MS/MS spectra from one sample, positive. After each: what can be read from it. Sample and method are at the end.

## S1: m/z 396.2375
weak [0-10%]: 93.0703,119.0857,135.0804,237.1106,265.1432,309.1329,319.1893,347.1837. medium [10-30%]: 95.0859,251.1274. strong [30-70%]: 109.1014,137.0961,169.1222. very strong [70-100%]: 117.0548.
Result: Likely formula C21H30O6 ([M+NH4]+, ion C21H34NO6+). (p = 0.84). RT 10.2 min.
Annotated peaks: 93.0703: C7H9+ | 95.0859: C7H11+ | 109.1014: C8H13+ | 117.0548: C5H9O3+ | 119.0857: C9H11+ | 135.0804: C9H11O+ | 137.0961: C9H13O+ | 169.1222: C10H17O2+ | 251.1274: C14H19O4+ | 265.1432: C15H21O4+ | 309.1329: C16H21O6+ (loss of C5H13N)

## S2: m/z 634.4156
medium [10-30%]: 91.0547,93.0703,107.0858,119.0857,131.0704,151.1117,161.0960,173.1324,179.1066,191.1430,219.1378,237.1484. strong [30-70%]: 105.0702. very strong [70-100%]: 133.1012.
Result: Likely formula C32H56O11 ([M+NH4]+, ion C32H60NO11+). (p = 0.83). RT 10.3 min.
Annotated peaks: 91.0547: C7H7+ | 93.0703: C7H9+ | 105.0702: C8H9+ | 107.0858: C8H11+ | 119.0857: C9H11+ | 131.0704: C6H11O3+ | 133.1012: C10H13+ | 151.1117: C10H15O+ | 161.0960: C11H13O+ | 173.1324: C13H17+ | 179.1066: C11H15O2+ | 191.1430: C13H19O+ | 219.1378: C14H19O2+ | 237.1484: C14H21O3+

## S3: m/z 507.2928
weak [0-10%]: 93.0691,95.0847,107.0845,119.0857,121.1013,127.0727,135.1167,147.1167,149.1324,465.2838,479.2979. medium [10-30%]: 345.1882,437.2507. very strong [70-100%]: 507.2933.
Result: Likely formula C26H44O8 ([M+Na]+, ion C26H44NaO8+). Another ion of the same compound would help confirm this. (p = 0.83). RT 10.3 min.
Annotated peaks: 93.0691: C7H9+ | 95.0847: C7H11+ | 119.0857: C9H11+ | 121.1013: C9H13+ | 127.0727: C5H12NaO2+ | 135.1167: C10H15+ | 147.1167: C11H15+ | 149.1324: C11H17+ | 345.1882: C15H30NaO7+ | 437.2507: C22H38NaO7+ (loss of C4H6O) | 465.2838: C24H42NaO7+ (loss of C2H2O) | 479.2979: C25H44NaO7+ (loss of CO) | 507.2933: C26H44NaO8+ (precursor)

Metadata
Source given for the study: environmental samples
MS platform: Q Exactive
Preparation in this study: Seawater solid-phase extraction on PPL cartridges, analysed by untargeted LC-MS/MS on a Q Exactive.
Material: coastal sea water DOM
Extract: PPL solid-phase extraction
Study: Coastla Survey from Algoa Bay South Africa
Tags: DOM, South Africa, Algoa Bay, Environmental Metabolomics, NTS
